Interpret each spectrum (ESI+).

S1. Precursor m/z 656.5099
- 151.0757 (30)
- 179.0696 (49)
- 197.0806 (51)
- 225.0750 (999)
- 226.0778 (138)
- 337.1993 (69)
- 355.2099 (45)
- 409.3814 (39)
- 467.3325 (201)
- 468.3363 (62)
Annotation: Ion C37H70NO8+, likely [M+NH4]+ of C37H66O8; structure open. This scan alone may not settle the call. Eluted at 1038 s.
Peaks:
179.0696 C10H11O3+
197.0806 C10H13O4+
225.0750 C11H13O5+
337.1993 C19H29O5+
355.2099 C19H31O6+

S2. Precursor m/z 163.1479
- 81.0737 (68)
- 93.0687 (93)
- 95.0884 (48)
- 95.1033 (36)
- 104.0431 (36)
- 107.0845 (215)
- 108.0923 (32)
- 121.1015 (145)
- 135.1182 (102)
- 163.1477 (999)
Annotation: Ion formula C12H19+; adduct and structure open. This scan alone may not settle the call. Eluted at 1043 s.
Peaks:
93.0687 C7H9+ (loss of C5H10)
107.0845 C8H11+ (loss of C4H8)

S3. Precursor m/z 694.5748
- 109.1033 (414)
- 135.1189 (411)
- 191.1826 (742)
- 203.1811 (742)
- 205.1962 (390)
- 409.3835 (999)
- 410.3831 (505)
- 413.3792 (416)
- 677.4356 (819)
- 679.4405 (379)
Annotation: No confident formula. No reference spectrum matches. Eluted at 1055 s.

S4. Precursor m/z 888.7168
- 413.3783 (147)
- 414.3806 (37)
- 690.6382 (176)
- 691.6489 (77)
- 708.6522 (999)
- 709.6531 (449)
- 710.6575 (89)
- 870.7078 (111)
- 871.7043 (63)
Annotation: Likely the lipid HexCer 44:1;O5 (C50H97NO11, [M+H]+). Eluted at 1056 s.
Peaks:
413.3783 C29H49O+
690.6382 C44H84NO4+
708.6522 C44H86NO5+
870.7078 C50H96NO10+ (loss of H2O)

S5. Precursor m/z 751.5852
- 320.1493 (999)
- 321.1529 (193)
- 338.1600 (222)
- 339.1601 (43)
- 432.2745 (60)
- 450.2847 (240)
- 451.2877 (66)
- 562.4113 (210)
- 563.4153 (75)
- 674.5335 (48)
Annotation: Tentative composition C48H79O6+. Another ion of the same compound would help confirm this. Much of the strong signal is not assigned to this ion. Eluted at 1060 s.

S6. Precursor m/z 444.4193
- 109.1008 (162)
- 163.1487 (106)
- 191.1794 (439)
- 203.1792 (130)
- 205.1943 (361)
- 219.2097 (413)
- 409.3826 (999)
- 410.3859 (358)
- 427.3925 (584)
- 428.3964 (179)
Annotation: Ion C30H54NO+, likely [M+NH4]+ of C30H50O; structure open. Eluted at 1060 s.
Structure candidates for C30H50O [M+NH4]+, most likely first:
beta-amyrin, CC1(C)CCC2(C)CCC3(C)C(=CCC4C5(C)CCC(O)C(C)(C)C5CCC43C)C2C1: 0.22
CC(C)C1=C2CCC3(C)C(CCC4C5(C)CCC(O)C(C)(C)C5CCC43C)C2(C)CC1: 0.04
not listed: 0.74
Peaks:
109.1008 C8H13+
191.1794 C14H23+
203.1792 C15H23+
205.1943 C15H25+
219.2097 C16H27+
409.3826 C30H49+ (loss of H2O + NH3)
427.3925 C30H51O+ (loss of NH3)

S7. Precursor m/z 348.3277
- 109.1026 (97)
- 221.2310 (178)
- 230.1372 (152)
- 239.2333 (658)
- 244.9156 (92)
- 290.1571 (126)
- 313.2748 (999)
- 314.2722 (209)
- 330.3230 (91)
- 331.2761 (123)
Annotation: No confident formula. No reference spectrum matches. Eluted at 1063 s.

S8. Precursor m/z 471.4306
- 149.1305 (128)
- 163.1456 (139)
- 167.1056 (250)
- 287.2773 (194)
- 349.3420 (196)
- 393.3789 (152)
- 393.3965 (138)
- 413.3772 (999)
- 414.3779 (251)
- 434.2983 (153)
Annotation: Tentative composition C31H55N2O+. Another ion of the same compound would help confirm this. Much of the strong signal is not assigned to this ion. Eluted at 1064 s.

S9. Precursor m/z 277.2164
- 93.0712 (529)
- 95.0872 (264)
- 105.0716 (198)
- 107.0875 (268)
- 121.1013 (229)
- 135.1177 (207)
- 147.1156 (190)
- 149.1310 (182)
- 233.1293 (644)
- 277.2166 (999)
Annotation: Ion formula C18H29O2+; adduct and structure open. Eluted at 1064 s.

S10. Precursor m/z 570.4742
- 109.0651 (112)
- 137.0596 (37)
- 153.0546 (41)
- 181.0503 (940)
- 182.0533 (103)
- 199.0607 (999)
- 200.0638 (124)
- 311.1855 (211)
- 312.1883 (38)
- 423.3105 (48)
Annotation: Ion C33H64NO6+, likely [M+NH4]+ of C33H60O6; structure open. Eluted at 1067 s.
Structure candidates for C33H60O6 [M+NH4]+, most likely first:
tris(2-ethylhexyl) cyclohexane-1,2,4-tricarboxylate, CCCCC(CC)COC(=O)C1CCC(C(=O)OCC(CC)CCCC)C(C(=O)OCC(CC)CCCC)C1: 0.16
tris(2-ethylhexyl) cyclohexane-1,2,3-tricarboxylate, CCCCC(CC)COC(=O)C1CCCC(C(=O)OCC(CC)CCCC)C1C(=O)OCC(CC)CCCC: 0.10
tris(2-ethylhexyl) cyclohexane-1,3,5-tricarboxylate, CCCCC(CC)COC(=O)C1CC(C(=O)OCC(CC)CCCC)CC(C(=O)OCC(CC)CCCC)C1: 0.07
trioctyl cyclohexane-1,3,5-tricarboxylate, CCCCCCCCOC(=O)C1CC(C(=O)OCCCCCCCC)CC(C(=O)OCCCCCCCC)C1: 0.05
tris(6-methylheptyl) cyclohexane-1,3,5-tricarboxylate, CC(C)CCCCCOC(=O)C1CC(C(=O)OCCCCCC(C)C)CC(C(=O)OCCCCCC(C)C)C1: 0.04
not listed: 0.58
Peaks:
109.0651 C7H9O+
153.0546 C8H9O3+
181.0503 C9H9O4+
199.0607 C9H11O5+
311.1855 C17H27O5+

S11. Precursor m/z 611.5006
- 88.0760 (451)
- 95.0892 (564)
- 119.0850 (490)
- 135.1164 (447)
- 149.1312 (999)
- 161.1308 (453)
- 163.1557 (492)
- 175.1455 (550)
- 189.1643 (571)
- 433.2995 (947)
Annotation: Tentative composition C40H67O4+. This scan alone may not settle the call. Much of the strong signal is not assigned to this ion. Eluted at 1067 s.

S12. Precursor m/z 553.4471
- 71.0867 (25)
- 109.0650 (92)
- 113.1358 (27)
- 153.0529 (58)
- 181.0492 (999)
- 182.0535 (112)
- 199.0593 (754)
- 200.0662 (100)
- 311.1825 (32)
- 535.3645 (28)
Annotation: Tentative composition C33H61O6+. Another ion of the same compound would help confirm this. Eluted at 1069 s.
Peaks:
109.0650 C7H9O+
181.0492 C9H9O4+
199.0593 C9H11O5+

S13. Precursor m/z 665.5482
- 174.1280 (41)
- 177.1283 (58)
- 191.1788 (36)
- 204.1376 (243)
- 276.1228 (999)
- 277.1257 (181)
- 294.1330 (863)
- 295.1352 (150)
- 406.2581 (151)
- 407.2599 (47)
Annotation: Tentative composition C39H73N2O6+. Eluted at 1073 s.
Peaks:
174.1280 C12H16N+
177.1283 C12H17O+
204.1376 C13H18NO+
276.1228 C15H18NO4+
294.1330 C15H20NO5+

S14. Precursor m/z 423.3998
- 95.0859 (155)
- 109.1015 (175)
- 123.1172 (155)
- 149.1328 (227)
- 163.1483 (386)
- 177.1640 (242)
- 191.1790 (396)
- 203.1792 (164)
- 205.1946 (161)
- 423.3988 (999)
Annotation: Tentative composition C31H51+. Eluted at 1075 s.
Peaks:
95.0859 C7H11+
109.1015 C8H13+
177.1640 C13H21+
191.1790 C14H23+
203.1792 C15H23+
205.1946 C15H25+
423.3988 C31H51+ precursor

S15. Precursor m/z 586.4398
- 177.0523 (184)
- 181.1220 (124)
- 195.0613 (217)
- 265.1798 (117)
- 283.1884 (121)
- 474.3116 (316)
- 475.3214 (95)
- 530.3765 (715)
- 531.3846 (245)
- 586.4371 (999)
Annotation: Mass differences fit C4H8 to 530.3765. No confident formula. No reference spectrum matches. Eluted at 1081 s.

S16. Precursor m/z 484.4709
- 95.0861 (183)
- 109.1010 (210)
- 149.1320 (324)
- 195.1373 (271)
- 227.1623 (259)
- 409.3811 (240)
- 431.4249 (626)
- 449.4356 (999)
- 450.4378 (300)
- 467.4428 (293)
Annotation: Tentative composition C30H62NO3+. Eluted at 1083 s.
Peaks:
95.0861 C7H11+
109.1010 C8H13+
195.1373 C12H19O2+
227.1623 C13H23O3+
431.4249 C30H55O+ (loss of 2 H2O + NH3)
449.4356 C30H57O2+ (loss of H2O + NH3)
467.4428 C30H59O3+ (loss of NH3)

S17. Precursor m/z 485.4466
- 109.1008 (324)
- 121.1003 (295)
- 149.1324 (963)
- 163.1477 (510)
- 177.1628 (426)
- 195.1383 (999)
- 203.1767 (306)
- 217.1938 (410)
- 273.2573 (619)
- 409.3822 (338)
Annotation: Ion formula C32H57N2O+; adduct and structure open. Another ion of the same compound would help confirm this. Eluted at 1085 s.
Peaks:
109.1008 C8H13+
177.1628 C13H21+
217.1938 C16H25+
273.2573 C20H33+
409.3822 C30H49+ (loss of C2H8N2O)

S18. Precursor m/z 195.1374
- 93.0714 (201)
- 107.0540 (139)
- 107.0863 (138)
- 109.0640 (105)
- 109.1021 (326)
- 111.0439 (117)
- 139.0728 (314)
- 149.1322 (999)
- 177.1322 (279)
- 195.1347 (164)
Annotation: Ion C12H19O2+, likely [M+H]+ of C12H18O2; structure open. Eluted at 1087 s.
Structure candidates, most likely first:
5-(6-Methyl-6-hydroxyheptyl)furan-2(5H)-one, CC(C)(O)CCCCCC1C=CC(=O)O1 as [M+H-H2O]+: 0.15
Cnidilide, CCCCC1OC(=O)C2C=CCCC12 as [M+H]+: 0.11
not listed: 0.74
Peaks:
107.0863 C8H11+ (loss of C4H8O2)
109.0640 C7H9O+ (loss of C5H10O)
109.1021 C8H13+ (loss of C4H6O2)
111.0439 C6H7O2+ (loss of C6H12)

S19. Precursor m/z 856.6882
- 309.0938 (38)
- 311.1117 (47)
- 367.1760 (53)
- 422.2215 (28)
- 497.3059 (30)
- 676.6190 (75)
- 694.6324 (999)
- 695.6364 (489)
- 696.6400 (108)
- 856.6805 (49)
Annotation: Ion C49H94NO10+, likely [M+H]+ of C49H93NO10; structure open. Eluted at 1089 s.
Structure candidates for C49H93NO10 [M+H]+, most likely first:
gracilarioside, CCCCCCCCCCCCCCCCCCCCCCCC(O)C(=O)NC(COC1OC(CO)C(O)C(O)C1O)C(O)C(O)CC=CCCCCC1CC1CCCC: 0.06
not listed: 0.94
Peaks:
311.1117 C15H19O7+
367.1760 C19H27O7+
676.6190 C43H82NO4+
694.6324 C43H84NO5+
856.6805 C49H94NO10+ precursor

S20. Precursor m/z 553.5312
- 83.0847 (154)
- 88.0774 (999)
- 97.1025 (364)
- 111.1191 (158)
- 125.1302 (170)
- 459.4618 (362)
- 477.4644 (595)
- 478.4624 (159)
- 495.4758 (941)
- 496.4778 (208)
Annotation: Ion formula C34H69N2O3+; adduct and structure open. Another ion of the same compound would help confirm this. Eluted at 1090 s.

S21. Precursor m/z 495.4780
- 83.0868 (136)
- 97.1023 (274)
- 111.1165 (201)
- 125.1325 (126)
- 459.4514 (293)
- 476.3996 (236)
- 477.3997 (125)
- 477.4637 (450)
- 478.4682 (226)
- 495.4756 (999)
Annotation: Ion formula C32H63O3+; adduct and structure open. Another ion of the same compound would help confirm this. Eluted at 1091 s.

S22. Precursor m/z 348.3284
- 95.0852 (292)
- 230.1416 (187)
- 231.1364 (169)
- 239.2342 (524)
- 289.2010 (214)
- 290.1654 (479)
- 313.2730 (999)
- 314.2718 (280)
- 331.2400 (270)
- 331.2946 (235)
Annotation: Fragments with one fitting formula: 95.0852 C7H11+. No confident formula. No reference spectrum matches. Eluted at 1094 s.

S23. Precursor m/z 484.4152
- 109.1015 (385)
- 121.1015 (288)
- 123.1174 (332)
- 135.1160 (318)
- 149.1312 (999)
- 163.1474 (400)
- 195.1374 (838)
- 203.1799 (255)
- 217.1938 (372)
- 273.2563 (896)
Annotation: Tentative composition C32H54NO2+. Eluted at 1098 s.
Peaks:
109.1015 C8H13+
195.1374 C12H19O2+
203.1799 C15H23+
217.1938 C16H25+
273.2563 C20H33+

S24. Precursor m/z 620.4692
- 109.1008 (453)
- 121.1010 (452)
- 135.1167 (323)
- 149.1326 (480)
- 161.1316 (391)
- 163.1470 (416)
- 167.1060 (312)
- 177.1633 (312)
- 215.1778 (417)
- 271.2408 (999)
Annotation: Ion C40H62NO4+, likely [M+NH4]+ of C40H58O4; structure open. Eluted at 1100 s.
Peaks:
109.1008 C8H13+
161.1316 C12H17+
167.1060 C10H15O2+
177.1633 C13H21+
215.1778 C16H23+
271.2408 C20H31+

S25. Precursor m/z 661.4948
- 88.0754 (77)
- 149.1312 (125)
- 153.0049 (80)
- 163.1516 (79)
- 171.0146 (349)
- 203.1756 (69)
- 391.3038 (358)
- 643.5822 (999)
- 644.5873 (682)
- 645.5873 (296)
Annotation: Tentative composition C42H65N2O4+. Another ion of the same compound would help confirm this. Much of the strong signal is not assigned to this ion. Eluted at 1100 s.

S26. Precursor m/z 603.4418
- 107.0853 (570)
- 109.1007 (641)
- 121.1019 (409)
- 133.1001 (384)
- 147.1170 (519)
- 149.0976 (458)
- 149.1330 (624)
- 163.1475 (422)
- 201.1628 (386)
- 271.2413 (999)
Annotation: Tentative composition C40H59O4+. Another ion of the same compound would help confirm this. Eluted at 1101 s.
Peaks:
107.0853 C8H11+
109.1007 C8H13+
133.1001 C10H13+
147.1170 C11H15+
201.1628 C15H21+
271.2413 C20H31+

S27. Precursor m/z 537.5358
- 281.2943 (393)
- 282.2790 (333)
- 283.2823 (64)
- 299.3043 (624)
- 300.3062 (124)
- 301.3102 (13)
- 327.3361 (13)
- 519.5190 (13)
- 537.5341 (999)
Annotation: Tentatively N-[2-(hexadecanoylamino)ethyl]hexadecanamide, CCCCCCCCCCCCCCCC(=O)NCCNC(=O)CCCCCCCCCCCCCCC or a related isomer (C34H68N2O2, [M+H]+). Eluted at 1103 s.
Structure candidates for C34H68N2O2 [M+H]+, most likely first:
N-[2-(hexadecanoylamino)ethyl]hexadecanamide, CCCCCCCCCCCCCCCC(=O)NCCNC(=O)CCCCCCCCCCCCCCC: 0.66
not listed: 0.34
Peaks:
281.2943 C18H37N2+
282.2790 C18H36NO+
299.3043 C18H39N2O+
537.5341 C34H69N2O2+ precursor

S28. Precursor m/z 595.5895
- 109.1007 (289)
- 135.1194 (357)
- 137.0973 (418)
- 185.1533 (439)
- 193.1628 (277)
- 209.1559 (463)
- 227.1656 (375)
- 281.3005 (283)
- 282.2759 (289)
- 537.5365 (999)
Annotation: Fragments with one fitting formula: 109.1007 C8H13+. No confident formula. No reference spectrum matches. Eluted at 1103 s.

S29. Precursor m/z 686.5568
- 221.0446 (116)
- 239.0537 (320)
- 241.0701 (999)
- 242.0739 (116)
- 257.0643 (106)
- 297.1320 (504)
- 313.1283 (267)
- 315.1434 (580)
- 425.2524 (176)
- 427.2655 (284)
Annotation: Tentative composition C39H76NO8+. Eluted at 1111 s.
Peaks:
221.0446 C11H9O5+
239.0537 C11H11O6+
241.0701 C11H13O6+
257.0643 C11H13O7+
297.1320 C15H21O6+
313.1283 C15H21O7+
315.1434 C15H23O7+

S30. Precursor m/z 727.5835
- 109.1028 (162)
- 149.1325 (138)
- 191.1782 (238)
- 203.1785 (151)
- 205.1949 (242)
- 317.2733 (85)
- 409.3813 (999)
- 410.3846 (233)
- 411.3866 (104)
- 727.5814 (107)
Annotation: No confident formula. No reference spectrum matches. Eluted at 1116 s.

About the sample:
Source given for the study: eudicotyledons
MS platform: Maxis II q-TOF
Preparation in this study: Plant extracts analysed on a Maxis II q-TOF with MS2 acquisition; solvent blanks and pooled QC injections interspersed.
Sample: material: stem
Project: Various plant parts
Tags: Euphorbia, LC-MS
